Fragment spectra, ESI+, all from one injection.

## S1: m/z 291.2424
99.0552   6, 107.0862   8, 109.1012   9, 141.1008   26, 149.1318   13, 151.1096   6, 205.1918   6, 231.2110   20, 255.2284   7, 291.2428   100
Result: Likely formula C18H30N2O ([M+H]+, ion C18H31N2O+). RT = 354 s.
Fragment ions: 99.0552 = C4H7N2O+; 107.0862 = C8H11+; 109.1012 = C8H13+; 149.1318 = C11H17+; 231.2110 = C17H27+ (loss of CH4N2O); 291.2428 = C18H31N2O+ precursor

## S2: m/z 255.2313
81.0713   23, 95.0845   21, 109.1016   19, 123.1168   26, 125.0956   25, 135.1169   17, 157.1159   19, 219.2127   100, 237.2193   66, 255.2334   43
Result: Composition C16H31O2+; not identified further. RT = 357 s

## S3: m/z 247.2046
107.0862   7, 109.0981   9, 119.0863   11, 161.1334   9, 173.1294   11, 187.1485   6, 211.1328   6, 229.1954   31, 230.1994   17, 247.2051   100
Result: Composition C17H27O+; not identified further. RT = 357 s

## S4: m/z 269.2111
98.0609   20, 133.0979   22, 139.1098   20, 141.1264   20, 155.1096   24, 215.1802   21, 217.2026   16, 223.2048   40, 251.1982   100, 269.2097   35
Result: Composition C16H29O3+; not identified further. RT = 358 s

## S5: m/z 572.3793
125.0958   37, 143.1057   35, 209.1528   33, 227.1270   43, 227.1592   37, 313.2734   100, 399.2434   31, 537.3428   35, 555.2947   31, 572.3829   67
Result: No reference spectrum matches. No confident formula. Neutral losses: H2O + NH3 to 537.3428. RT = 359 s

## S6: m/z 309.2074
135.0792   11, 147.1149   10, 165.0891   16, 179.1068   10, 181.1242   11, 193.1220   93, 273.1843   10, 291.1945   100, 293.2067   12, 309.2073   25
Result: Likely the lipid FA 18:4;O2 (C18H28O4, [M+H]+). RT = 364 s.
Fragment ions: 135.0792 = C9H11O+; 179.1068 = C11H15O2+; 193.1220 = C12H17O2+; 273.1843 = C18H25O2+ (loss of 2 H2O); 291.1945 = C18H27O3+ (loss of H2O); 309.2073 = C18H29O4+ precursor

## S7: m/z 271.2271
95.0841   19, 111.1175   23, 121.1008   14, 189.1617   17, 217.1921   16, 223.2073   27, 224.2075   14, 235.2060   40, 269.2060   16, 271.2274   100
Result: Ion formula probably C16H31O3+. RT = 365 s

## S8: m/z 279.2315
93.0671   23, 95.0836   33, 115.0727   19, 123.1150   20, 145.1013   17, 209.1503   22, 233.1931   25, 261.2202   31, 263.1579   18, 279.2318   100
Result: Composition C18H31O2+; not identified further. RT = 365 s

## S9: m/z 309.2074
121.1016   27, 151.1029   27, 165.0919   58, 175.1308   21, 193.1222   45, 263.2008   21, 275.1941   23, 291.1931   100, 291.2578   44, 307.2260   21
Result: Ion formula probably C18H29O4+. RT = 365 s

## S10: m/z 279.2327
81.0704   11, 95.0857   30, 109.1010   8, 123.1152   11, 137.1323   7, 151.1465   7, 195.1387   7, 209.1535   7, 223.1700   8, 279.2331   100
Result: A weak lead: FA 18:3, C18H30O2, [M+H]+. RT = 367 s.
Fragment ions: 81.0704 = C6H9+; 95.0857 = C7H11+; 109.1010 = C8H13+; 137.1323 = C10H17+; 195.1387 = C12H19O2+ (loss of C6H12); 209.1535 = C13H21O2+ (loss of C5H10); 223.1700 = C14H23O2+ (loss of C4H8); 279.2331 = C18H31O2+ precursor

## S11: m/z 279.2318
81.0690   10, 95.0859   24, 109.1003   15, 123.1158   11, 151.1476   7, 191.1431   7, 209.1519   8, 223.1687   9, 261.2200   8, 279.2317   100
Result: Likely the lipid FA 18:3 (C18H30O2, [M+H]+). RT = 369 s.
Fragment ions: 81.0690 = C6H9+; 95.0859 = C7H11+; 109.1003 = C8H13+; 123.1158 = C9H15+; 151.1476 = C11H19+; 191.1431 = C13H19O+ (loss of C5H12O); 209.1519 = C13H21O2+ (loss of C5H10); 223.1687 = C14H23O2+ (loss of C4H8); 261.2200 = C18H29O+ (loss of H2O); 279.2317 = C18H31O2+ precursor

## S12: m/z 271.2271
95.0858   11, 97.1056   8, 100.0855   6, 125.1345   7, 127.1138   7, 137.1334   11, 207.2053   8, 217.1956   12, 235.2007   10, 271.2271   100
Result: Ion formula probably C16H31O3+. RT = 370 s

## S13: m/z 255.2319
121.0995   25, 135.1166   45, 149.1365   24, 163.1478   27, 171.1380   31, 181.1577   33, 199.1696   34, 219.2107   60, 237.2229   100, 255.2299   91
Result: Composition C16H31O2+; not identified further. RT = 371 s

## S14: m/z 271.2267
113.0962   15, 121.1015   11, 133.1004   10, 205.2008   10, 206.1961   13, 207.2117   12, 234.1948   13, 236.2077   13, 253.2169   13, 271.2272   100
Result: Composition C16H31O3+; not identified further. RT = 373 s

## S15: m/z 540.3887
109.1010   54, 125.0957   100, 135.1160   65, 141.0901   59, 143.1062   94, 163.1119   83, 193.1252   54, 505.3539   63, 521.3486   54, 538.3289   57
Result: Ion formula probably C30H54NO7+. RT = 374 s.
Fragment ions: 109.1010 = C8H13+; 125.0957 = C8H13O+; 135.1160 = C10H15+; 141.0901 = C8H13O2+; 143.1062 = C8H15O2+; 163.1119 = C11H15O+; 505.3539 = C30H49O6+ (loss of H2O + NH3)

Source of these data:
Source given for the study: Homo sapiens
MS platform: maXis
Preparation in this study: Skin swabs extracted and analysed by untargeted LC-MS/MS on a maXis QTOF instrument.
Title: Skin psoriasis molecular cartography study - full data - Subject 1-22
